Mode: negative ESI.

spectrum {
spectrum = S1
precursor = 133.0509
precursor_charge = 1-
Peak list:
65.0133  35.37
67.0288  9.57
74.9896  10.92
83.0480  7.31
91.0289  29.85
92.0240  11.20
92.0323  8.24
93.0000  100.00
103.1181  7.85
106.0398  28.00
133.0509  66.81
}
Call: Tentative composition C6H5N4-. The spectrum may be mixed. Elutes at 455 s. Energy setting: 35.

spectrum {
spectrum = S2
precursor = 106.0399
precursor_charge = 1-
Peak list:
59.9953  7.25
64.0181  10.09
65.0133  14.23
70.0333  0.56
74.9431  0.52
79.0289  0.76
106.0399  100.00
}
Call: By mass alone: 79.0289 C4H3N2-, 64.0181 C4H2N-. Elutes at 466 s. Energy setting: 35.

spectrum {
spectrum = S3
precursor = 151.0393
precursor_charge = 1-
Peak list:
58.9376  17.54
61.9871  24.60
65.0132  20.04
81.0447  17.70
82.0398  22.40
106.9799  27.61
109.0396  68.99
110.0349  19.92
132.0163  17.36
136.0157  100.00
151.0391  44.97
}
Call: By mass alone: 110.0349 C4H4N3O-, 109.0396 C5H5N2O-, 82.0398 C3H4N3-, 81.0447 C4H5N2-. Elutes at 474 s. Energy setting: 35.

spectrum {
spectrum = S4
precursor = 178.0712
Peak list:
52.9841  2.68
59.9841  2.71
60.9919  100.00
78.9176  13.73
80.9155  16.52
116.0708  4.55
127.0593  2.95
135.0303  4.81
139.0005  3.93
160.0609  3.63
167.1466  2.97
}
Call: Tentative composition C6H12NO5-. Estimated probability 0.52. Elutes at 476 s. Energy setting: 35.
Peak assignments: 60.9919 CHO3-; 116.0708 C5H10NO2- (CH2O3 lost)

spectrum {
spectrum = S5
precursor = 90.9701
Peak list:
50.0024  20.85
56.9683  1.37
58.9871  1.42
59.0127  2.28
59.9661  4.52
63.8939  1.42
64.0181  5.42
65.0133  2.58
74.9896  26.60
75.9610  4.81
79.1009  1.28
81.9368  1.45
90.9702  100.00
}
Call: Unassigned. The spectrum may be mixed. Elutes at 476 s. Energy setting: 35.

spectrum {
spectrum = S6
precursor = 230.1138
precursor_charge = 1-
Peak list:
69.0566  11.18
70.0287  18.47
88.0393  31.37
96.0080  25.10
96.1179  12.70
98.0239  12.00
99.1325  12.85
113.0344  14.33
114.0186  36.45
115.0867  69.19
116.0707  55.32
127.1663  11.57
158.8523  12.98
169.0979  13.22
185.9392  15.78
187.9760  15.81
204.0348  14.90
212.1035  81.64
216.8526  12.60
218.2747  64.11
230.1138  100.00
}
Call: By mass alone: 116.0707 C5H10NO2-, 115.0867 C5H11N2O-, 114.0186 C4H4NO3-, 113.0344 C4H5N2O2-, 98.0239 C4H4NO2-, 96.0080 C4H2NO2-, 88.0393 C3H6NO2-, 70.0287 C3H4NO-. Elutes at 484 s. Energy setting: 35.

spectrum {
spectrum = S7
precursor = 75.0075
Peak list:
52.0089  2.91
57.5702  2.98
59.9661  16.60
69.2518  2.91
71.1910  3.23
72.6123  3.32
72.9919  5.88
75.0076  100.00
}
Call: Reads as inorganic or metal-containing ion. This scan alone may not settle the call. Estimated probability 0.78. Elutes at 485 s. Energy setting: 35.

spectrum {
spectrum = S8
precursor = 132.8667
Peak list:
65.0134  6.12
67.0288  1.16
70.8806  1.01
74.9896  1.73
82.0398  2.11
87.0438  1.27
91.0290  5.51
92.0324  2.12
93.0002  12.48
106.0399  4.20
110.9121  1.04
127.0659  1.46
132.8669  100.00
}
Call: Unknown. The spectrum may be mixed. Elutes at 486 s. Energy setting: 35.

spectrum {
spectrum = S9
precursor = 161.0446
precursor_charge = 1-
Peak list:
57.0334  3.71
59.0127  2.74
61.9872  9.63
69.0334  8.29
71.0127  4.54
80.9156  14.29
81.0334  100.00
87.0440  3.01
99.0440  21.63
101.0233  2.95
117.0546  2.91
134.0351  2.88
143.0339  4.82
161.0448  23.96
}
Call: Tentative composition C6H9O5-. Estimated probability 0.84. Elutes at 488 s. Energy setting: 35.
Peak assignments: 69.0334 C4H5O- (C2H4O4 lost); 71.0127 C3H3O2- (C3H6O3 lost); 81.0334 C5H5O- (CH4O4 lost); 99.0440 C5H7O2- (CH2O3 lost); 143.0339 C6H7O4- (H2O lost); 161.0448 C6H9O5- precursor

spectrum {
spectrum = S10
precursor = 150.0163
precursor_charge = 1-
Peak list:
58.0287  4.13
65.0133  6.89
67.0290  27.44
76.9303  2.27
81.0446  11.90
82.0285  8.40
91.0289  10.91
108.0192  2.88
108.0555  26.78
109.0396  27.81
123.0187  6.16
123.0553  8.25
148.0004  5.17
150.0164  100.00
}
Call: By mass alone: 108.0192 C4H2N3O-, 82.0285 C4H4NO-, 58.0287 C2H4NO-. Elutes at 493 s. Energy setting: 35.

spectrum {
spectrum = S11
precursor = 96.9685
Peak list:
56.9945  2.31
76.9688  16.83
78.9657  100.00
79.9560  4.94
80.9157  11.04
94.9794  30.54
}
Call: Reads as inorganic or metal-containing ion. Estimated probability 0.80. The spectrum may be mixed. Elutes at 495 s. Energy setting: 35.

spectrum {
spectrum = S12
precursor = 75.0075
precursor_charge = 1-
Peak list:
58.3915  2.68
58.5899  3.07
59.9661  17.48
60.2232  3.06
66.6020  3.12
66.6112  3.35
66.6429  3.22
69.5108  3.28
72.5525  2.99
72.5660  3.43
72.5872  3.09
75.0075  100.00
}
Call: Reads as inorganic or metal-containing ion. This scan alone may not settle the call. Estimated probability 0.78. Elutes at 497 s. Energy setting: 35.

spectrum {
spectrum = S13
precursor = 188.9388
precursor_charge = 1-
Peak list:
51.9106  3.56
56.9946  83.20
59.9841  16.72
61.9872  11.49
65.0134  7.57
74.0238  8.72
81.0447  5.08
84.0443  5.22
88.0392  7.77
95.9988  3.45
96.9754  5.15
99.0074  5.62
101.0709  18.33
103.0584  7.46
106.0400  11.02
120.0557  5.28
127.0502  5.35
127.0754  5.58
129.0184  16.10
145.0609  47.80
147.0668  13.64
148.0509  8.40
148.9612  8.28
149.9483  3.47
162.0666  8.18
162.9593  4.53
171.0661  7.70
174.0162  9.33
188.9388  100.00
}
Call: Unassigned. Elutes at 505 s. Energy setting: 35.

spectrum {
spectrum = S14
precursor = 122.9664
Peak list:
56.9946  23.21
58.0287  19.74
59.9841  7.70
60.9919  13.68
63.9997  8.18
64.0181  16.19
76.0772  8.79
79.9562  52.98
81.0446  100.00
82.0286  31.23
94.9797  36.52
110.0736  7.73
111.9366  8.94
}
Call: No annotation. Elutes at 508 s. Energy setting: 35.

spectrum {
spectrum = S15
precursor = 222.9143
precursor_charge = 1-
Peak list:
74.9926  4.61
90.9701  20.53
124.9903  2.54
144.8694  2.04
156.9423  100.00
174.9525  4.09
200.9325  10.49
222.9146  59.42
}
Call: Reads as inorganic or metal-containing ion. Estimated probability 0.80. Elutes at 510 s. Energy setting: 35.

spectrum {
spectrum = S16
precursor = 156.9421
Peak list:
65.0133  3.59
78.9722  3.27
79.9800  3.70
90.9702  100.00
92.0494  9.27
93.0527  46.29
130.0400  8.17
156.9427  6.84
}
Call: No confident match or formula. The spectrum may be mixed. Elutes at 515 s. Energy setting: 35.

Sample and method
Mass spectrometer: Q Exactive
Latitude and longitude as deposited: 48.15 N, 123.01 W
Material: marine particulate matter on filter
Dose: 90 nM
Method: HILIC negative mode DDA
Treatment: 13C7,15N-labelled homarine
Time: 24 hours
Setting: Puget Sound seawater, 8 m depth, summer
Title: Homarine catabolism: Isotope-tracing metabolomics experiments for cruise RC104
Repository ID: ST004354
